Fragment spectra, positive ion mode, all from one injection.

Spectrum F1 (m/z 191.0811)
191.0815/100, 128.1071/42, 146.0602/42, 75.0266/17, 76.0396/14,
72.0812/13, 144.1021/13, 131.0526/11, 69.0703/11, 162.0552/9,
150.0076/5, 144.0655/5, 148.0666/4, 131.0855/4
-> Neutral losses: CH3NO to 146.0602. Ion formula C10H11N2O2+; adduct and structure open. This scan alone may not settle the call. Observed at 57 s.

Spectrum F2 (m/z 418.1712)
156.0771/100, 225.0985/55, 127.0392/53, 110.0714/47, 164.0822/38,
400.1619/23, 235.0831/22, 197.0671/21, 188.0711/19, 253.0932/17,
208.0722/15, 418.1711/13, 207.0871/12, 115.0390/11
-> Neutral losses: H2O to 400.1619. Fragments: 225.0985 C9H13N4O3+, 156.0771 C6H10N3O2+, 127.0392 C6H7O3+, 110.0714 C5H8N3+. [M+H]+ of C19H23N5O6; a weak lead is NC(CC(=O)O)C(=O)NC(Cc1cnc[nH]1)C(=O)NC(Cc1ccccc1)C(=O)O or something close to it. Observed at 57 s.
Structure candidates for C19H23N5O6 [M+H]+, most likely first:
35% NC(CC(=O)O)C(=O)NC(Cc1cnc[nH]1)C(=O)NC(Cc1ccccc1)C(=O)O
5% NC(CC(=O)O)C(=O)NC(Cc1ccccc1)C(=O)NC(Cc1cnc[nH]1)C(=O)O
60% none of these

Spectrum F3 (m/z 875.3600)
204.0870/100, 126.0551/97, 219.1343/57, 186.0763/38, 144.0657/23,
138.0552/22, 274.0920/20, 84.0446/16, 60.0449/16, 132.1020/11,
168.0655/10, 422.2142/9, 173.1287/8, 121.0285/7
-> Main product ions: 219.1343 C9H19N2O4+, 204.0870 C8H14NO5+, 186.0763 C8H12NO4+, 126.0551 C6H8NO2+. Ion formula probably C34H59N4O22+. Observed at 57 s.

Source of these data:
Organism or sample type: Homo sapiens
Mass spectrometer: Q Exactive
Clinical group: healthy
Method: C18 positive ESI, Q Exactive
Material: urine
Extract: methanol
Study: Amerindians UrbanizationGradient
